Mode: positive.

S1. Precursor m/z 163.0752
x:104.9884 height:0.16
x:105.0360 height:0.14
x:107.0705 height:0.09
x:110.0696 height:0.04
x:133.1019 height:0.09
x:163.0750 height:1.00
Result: The ion is C10H11O2+. This scan alone may not settle the call. Eluted at 5.9 min.

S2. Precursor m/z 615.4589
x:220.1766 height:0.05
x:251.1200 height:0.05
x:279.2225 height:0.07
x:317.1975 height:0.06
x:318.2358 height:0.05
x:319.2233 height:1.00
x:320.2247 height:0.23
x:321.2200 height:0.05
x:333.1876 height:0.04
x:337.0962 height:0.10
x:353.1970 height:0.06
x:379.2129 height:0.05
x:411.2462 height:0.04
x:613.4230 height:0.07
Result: The ion is C36H64NaO6+. This scan alone may not settle the call. Confidence 0.92. Eluted at 5.9 min.
Annotated peaks: 319.2233: C18H32NaO3+; 317.1975: C16H29O6+

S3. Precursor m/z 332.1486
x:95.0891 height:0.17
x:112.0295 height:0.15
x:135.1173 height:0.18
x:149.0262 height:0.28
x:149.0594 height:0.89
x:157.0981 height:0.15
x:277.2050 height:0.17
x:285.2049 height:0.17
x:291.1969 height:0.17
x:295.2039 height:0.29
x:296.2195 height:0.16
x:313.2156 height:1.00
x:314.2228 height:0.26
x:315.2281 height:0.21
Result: Tentative composition C18H22NO5+. This scan alone may not settle the call. Some main peaks are unassigned, so the spectrum may be mixed. Eluted at 5.9 min.

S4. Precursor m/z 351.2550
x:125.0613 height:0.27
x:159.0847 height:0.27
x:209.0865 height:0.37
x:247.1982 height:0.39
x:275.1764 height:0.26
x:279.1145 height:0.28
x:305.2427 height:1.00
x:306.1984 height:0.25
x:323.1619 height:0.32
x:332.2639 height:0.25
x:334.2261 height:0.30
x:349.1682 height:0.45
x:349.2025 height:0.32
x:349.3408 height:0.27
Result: Tentative composition C21H35O4+. This scan alone may not settle the call. Some main peaks are unassigned, so the spectrum may be mixed. Eluted at 5.9 min.

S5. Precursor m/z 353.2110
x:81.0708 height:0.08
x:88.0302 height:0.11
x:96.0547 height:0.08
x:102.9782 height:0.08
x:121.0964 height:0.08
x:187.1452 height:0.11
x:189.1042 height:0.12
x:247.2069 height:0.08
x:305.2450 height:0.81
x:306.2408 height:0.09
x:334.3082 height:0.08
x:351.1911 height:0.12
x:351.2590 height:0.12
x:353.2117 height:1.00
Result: Tentative composition C21H30NaO3+. This ion alone may not settle the call. Eluted at 5.9 min.

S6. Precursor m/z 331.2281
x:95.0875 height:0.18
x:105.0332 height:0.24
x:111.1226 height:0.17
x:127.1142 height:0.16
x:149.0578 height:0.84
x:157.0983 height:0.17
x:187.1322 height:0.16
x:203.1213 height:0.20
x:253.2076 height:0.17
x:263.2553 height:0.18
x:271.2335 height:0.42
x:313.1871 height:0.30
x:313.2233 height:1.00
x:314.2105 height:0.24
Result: Tentative composition C21H31O3+. This scan alone may not settle the call. Some main peaks are unassigned, so the spectrum may be mixed. Eluted at 5.9 min.

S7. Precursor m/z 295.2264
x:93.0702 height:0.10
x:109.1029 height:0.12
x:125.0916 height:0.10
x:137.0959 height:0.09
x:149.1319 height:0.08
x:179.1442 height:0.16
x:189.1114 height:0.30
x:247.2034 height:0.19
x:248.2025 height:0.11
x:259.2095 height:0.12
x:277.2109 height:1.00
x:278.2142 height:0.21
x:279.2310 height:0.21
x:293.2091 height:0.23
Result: The ion is C18H31O3+. Some main peaks are unassigned, so the spectrum may be mixed. Eluted at 5.9 min.

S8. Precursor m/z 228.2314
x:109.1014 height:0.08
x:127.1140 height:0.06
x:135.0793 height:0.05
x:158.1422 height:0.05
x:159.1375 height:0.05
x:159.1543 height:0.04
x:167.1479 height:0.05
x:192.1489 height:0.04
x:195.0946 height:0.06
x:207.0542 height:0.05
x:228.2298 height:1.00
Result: Tentative composition C14H30NO+. Eluted at 6.0 min.

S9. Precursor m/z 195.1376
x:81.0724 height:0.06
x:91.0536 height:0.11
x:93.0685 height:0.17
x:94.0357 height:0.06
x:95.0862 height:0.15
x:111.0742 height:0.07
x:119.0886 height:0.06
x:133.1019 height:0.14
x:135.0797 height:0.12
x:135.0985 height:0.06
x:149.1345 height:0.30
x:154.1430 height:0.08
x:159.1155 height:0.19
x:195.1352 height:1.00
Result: Fragments with one fitting formula: 133.1019 C10H13+, 95.0862 C7H11+. No formula scored well. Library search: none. Eluted at 6.0 min.

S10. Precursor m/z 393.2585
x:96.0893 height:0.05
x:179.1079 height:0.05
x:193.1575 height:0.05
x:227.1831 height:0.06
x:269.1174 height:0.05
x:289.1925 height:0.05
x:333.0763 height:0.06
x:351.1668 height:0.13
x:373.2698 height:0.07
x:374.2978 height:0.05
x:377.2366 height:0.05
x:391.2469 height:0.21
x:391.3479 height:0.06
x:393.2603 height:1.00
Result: The ion is C21H38NaO5+. This ion alone may not settle the call. Eluted at 6.0 min.

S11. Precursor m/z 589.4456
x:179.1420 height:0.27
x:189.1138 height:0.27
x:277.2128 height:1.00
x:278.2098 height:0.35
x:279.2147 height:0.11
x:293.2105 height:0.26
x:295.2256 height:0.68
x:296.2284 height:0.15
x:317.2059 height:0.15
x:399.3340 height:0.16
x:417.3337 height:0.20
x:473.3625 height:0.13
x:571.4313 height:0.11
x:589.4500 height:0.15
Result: The ion is C36H61O6+. This ion alone may not settle the call. Confidence 0.97. Eluted at 6.1 min.
Annotated peaks: 589.4500: precursor; 571.4313: C36H59O5+; 473.3625: C30H49O4+; 417.3337: C27H45O3+; 295.2256: C18H31O3+; 293.2105: C18H29O3+; 189.1138: C9H17O4+; 179.1420: C12H19O+

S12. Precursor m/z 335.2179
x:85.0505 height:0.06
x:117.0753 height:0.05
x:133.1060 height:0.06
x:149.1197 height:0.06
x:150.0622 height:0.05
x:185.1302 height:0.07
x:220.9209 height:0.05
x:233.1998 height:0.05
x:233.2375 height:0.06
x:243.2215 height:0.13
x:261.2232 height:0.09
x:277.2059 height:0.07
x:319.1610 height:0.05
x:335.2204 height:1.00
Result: The ion is C18H32NaO4+. This ion alone may not settle the call. Eluted at 6.1 min.

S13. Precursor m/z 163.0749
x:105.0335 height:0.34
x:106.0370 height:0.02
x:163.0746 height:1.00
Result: The ion is C10H11O2+. Confidence 1.00. Eluted at 6.1 min.
Annotated peaks: 163.0746: precursor; 105.0335: C7H5O+
Structure candidates, most likely first: 0.38 Allyl benzoate, C=CCOC(=O)c1ccccc1 as [M+H]+; 0.11 Benzoylacetone, CC(=O)CC(=O)c1ccccc1 as [M+H]+; 0.06 3-hydroxypropyl benzoate, O=C(OCCCO)c1ccccc1 as [M+H-H2O]+; 0.45 none of these

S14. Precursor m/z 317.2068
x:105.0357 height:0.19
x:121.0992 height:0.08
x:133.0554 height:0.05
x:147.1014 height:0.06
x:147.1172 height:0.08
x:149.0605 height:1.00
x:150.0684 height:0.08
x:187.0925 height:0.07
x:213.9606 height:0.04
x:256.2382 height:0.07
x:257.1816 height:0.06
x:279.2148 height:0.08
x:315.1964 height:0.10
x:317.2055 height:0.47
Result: Tentative composition C20H29O3+. This scan alone may not settle the call. Confidence 0.66. Eluted at 6.1 min.
Annotated peaks: 149.0605: C9H9O2+; 147.1172: C11H15+; 147.1014: C7H15O3+

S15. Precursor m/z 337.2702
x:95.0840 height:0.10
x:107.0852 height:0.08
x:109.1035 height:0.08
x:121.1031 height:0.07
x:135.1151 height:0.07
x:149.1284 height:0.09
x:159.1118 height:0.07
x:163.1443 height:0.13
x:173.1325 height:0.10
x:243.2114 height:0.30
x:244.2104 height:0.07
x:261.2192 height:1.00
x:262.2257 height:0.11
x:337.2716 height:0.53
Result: Likely formula C21H36O3 ([M+H]+, ion C21H37O3+). Confidence 0.78. Eluted at 6.1 min.
Annotated peaks: 337.2716: precursor; 261.2192: C18H29O+; 243.2114: C18H27+; 173.1325: C13H17+; 135.1151: C10H15+; 107.0852: C8H11+; 95.0840: C7H11+
Structure candidates for C21H36O3 [M+H]+, most likely first: 0.18 3-hydroxypropyl (6Z,9Z,12Z)-octadeca-6,9,12-trienoate, CCCCCC=CCC=CCC=CCCCCC(=O)OCCCO; 0.09 2-methoxyethyl (6Z,9Z,12Z)-octadeca-6,9,12-trienoate, CCCCCC=CCC=CCC=CCCCCC(=O)OCCOC; 0.06 3-hydroxypropyl (9Z,12Z,15Z)-octadeca-9,12,15-trienoate, CCC=CCC=CCC=CCCCCCCCC(=O)OCCCO; 0.06 2-methoxyethyl (9Z,12Z,15Z)-octadeca-9,12,15-trienoate, CCC=CCC=CCC=CCCCCCCCC(=O)OCCOC; 0.61 none of these

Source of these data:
Organism: Homo sapiens
Acquired on: maXis
Method: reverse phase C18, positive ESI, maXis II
Treatment: decomposition of donor body outdoors
Material: skin swab
Clinical group: deceased
Extract: 80% methanol
Project: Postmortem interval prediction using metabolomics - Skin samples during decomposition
